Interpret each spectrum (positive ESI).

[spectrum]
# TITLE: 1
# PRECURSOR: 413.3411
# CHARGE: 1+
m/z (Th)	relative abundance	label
395.3309	100.0	C28H43O+ loss of H2O
377.3206	57.7	C28H41+ loss of 2 H2O
301.1407	68.1
287.2354	30.5
171.1170	30.2	C13H15+
147.1169	35.4	C11H15+
123.1169	38.2	C9H15+
121.1013	24.0	C9H13+
119.0858	47.3	C9H11+
111.0805	41.6	C7H11O+
109.1015	68.1	C8H13+
95.0860	40.3	C7H11+
81.0702	24.9	C6H9+
69.0705	31.3	C5H9+
C28H45O2+; most likely C28H44O2 as [M+H]+. No structure assigned. RT = 21.1 min

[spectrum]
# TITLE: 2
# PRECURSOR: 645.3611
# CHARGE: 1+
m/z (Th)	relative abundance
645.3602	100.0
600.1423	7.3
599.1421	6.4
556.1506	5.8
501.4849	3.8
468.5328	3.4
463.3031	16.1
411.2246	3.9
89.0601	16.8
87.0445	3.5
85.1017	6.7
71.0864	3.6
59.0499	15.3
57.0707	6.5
Fragments with one fitting formula: 89.0601 C4H9O2+, 87.0445 C4H7O2+, 85.1017 C6H13+, 59.0499 C3H7O+, 57.0707 C4H9+. Often a marker: 89.0601 (polyethylene glycol unit); isomers are possible. No confident formula. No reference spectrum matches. RT = 20.2 min

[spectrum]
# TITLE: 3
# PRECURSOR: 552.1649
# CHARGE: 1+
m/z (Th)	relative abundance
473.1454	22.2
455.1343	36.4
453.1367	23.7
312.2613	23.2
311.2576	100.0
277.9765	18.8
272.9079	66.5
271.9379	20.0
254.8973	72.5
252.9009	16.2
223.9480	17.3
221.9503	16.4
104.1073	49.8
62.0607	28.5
Fragments with one fitting formula: 104.1073 C5H14NO+, 62.0607 C2H8NO+. Often a marker: 104.1073 (choline); isomers are possible. No confident formula. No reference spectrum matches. RT = 19.6 min

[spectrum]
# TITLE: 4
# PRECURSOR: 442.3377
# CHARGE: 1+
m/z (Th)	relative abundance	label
341.3238	5.1
184.0741	5.3
175.1329	7.3	C9H19O3+
139.0153	6.3
133.0860	5.1	C6H13O3+
117.0912	34.8	C6H13O2+
107.0858	6.8	C8H11+
90.9772	5.6
89.0601	5.4	C4H9O2+
81.0703	3.2
66.9960	11.9
59.0500	100.0	C3H7O+
57.0342	8.2	C3H5O+
[M+NH4]+ of C21H44O8; probably PPG (7), CC(O)COC(C)COC(C)COC(C)COC(C)COC(C)COC(C)CO or a near isomer. Likely class: Organooxygen compounds. RT = 21.3 min.
Possible structures for C21H44O8 [M+NH4]+ (probability): PPG (7), CC(O)COC(C)COC(C)COC(C)COC(C)COC(C)COC(C)CO: 0.33 | CC(O)COCC(C)OCC(C)OCC(C)OCC(C)OCC(C)OCC(C)O: 0.06 | something else: 0.61

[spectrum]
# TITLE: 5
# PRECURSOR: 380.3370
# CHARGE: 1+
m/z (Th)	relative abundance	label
366.7778	8.3
340.7993	29.6
289.8698	14.4
286.8899	7.6
272.8735	64.3
195.1228	16.2	C8H19O5+
133.0862	49.3
107.0707	7.9	C4H11O3+
89.0602	100.0
85.1017	18.1	C6H13+
71.0861	23.8	C5H11+
69.0707	6.7	C5H9+
59.0500	24.7	C3H7O+
57.0706	28.1	C4H9+
[M+NH4]+ of C20H42O5; probably 3,6,9,12-Tetraoxatetracosan-1-ol, CCCCCCCCCCCCOCCOCCOCCOCCO or a near isomer. Likely class: Organooxygen compounds. RT = 21.3 min.
Possible structures for C20H42O5 [M+NH4]+ (probability): 3,6,9,12-Tetraoxatetracosan-1-ol, CCCCCCCCCCCCOCCOCCOCCOCCO: 0.43 | 1-[2-[2-(2-hydroxyethoxy)ethoxy]ethoxy]tetradecan-2-ol, CCCCCCCCCCCCC(O)COCCOCCOCCO: 0.05 | 2-[2-[2-[2-(5-methylundecoxy)ethoxy]ethoxy]ethoxy]ethanol, CCCCCCC(C)CCCCOCCOCCOCCOCCO: 0.04 | 2-[2-[2-[2-(2-ethyldecoxy)ethoxy]ethoxy]ethoxy]ethanol, CCCCCCCCC(CC)COCCOCCOCCOCCO: 0.03 | something else: 0.45

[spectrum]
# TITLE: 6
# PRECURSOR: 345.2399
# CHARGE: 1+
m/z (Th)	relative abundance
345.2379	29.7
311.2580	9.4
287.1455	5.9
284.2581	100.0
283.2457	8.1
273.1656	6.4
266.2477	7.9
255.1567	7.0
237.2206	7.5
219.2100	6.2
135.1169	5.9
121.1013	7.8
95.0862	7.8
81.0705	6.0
Fragments with one fitting formula: 135.1169 C10H15+, 121.1013 C9H13+, 95.0862 C7H11+, 81.0705 C6H9+. No confident formula. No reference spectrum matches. RT = 21.6 min

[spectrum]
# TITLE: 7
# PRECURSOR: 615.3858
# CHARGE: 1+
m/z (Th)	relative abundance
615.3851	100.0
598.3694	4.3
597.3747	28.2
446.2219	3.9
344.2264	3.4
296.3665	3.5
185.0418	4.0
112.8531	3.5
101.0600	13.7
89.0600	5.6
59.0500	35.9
Fragments with one fitting formula: 101.0600 C5H9O2+, 89.0600 C4H9O2+. Often a marker: 89.0600 (polyethylene glycol unit); isomers are possible. No confident formula. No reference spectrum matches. RT = 20.8 min

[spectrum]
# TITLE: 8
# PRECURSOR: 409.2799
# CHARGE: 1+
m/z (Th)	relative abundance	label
363.1508	7.0
186.9943	6.6
109.1017	6.5	C8H13+
101.0601	100.0	C5H9O2+
95.0861	5.4	C7H11+
89.0602	5.5	C4H9O2+
83.0861	5.7	C6H11+
69.0705	8.2	C5H9+
59.0499	21.8	C3H7O+
C20H41O8+; most likely C20H40O8 as [M+H]+. No structure assigned. Likely class: Carboxylic acids and derivatives. A better scan would help confirm this. RT = 20.1 min

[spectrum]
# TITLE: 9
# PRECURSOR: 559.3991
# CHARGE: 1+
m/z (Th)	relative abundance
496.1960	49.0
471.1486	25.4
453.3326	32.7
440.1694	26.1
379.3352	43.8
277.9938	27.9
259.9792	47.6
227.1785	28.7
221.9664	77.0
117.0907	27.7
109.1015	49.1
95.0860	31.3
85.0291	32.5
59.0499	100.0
Best ion formula, uncertain: C34H55O6+. RT = 19.7 min

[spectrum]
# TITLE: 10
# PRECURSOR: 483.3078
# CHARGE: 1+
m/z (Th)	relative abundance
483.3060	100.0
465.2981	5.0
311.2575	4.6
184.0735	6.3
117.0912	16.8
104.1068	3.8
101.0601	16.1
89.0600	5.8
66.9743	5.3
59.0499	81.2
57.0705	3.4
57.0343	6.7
Fragments with one fitting formula: 117.0912 C6H13O2+, 101.0601 C5H9O2+, 89.0600 C4H9O2+, 59.0499 C3H7O+. No confident formula. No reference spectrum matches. RT = 21.3 min

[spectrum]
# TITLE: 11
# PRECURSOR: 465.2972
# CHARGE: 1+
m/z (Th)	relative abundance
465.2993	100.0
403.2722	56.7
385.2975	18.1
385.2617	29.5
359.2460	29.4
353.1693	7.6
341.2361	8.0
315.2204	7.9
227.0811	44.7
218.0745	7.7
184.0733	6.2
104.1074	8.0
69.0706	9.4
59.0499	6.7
Fragments with one fitting formula: 104.1074 C5H14NO+, 69.0706 C5H9+, 59.0499 C3H7O+. No confident formula. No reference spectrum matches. RT = 20.4 min

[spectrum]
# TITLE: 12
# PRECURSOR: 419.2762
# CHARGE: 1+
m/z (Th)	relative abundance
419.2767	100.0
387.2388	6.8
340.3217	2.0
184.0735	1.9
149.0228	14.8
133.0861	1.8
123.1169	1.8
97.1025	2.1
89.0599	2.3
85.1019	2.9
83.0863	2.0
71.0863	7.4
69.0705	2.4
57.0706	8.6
Fragments with one fitting formula: 133.0861 C6H13O3+, 123.1169 C9H15+, 89.0599 C4H9O2+, 85.1019 C6H13+, 83.0863 C6H11+, 71.0863 C5H11+, 69.0705 C5H9+, 57.0706 C4H9+. Often a marker: 89.0599 (polyethylene glycol unit); isomers are possible. No confident formula. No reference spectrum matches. RT = 21.2 min

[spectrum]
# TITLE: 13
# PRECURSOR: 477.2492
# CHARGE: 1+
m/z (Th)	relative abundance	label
433.2248	13.3	C25H29N4O3+ loss of C2H4O
367.2519	8.6
353.1724	23.0
336.2611	10.6
335.2572	23.2
227.0815	100.0	C13H11N2O2+
218.0763	26.8
107.0858	8.3	C8H11+
95.0858	12.0	C7H11+
93.0702	8.9	C7H9+
89.0603	8.8
81.0705	9.6	C6H9+
62.0608	15.7	C2H8NO+
59.0499	9.9	C3H7O+
Best ion formula, uncertain: C27H33N4O4+. RT = 21.3 min

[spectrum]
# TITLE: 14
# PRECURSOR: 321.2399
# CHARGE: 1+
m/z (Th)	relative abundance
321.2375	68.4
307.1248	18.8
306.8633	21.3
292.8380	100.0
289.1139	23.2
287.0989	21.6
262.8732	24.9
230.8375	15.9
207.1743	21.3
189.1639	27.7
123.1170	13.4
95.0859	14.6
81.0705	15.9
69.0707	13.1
Fragments with one fitting formula: 123.1170 C9H15+, 95.0859 C7H11+, 81.0705 C6H9+, 69.0707 C5H9+. No confident formula. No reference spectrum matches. RT = 19.7 min

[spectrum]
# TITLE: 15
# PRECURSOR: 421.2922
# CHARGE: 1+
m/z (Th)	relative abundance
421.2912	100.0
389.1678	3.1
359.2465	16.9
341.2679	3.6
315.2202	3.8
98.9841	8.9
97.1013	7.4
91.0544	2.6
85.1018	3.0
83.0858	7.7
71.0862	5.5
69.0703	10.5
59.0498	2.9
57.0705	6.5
Fragments with one fitting formula: 97.1013 C7H13+, 91.0544 C7H7+, 85.1018 C6H13+, 83.0858 C6H11+, 71.0862 C5H11+, 69.0703 C5H9+, 59.0498 C3H7O+, 57.0705 C4H9+. Often a marker: 91.0544 (benzyl or tropylium); isomers are possible. No confident formula. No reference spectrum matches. RT = 20.2 min

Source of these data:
Organism or sample type: Bathymodiolus azoricus
Acquired on: Q Exactive
Preparation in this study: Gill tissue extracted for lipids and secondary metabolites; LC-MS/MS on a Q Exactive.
Material: gill tissue
Title: Bathymodiolus comp
Repository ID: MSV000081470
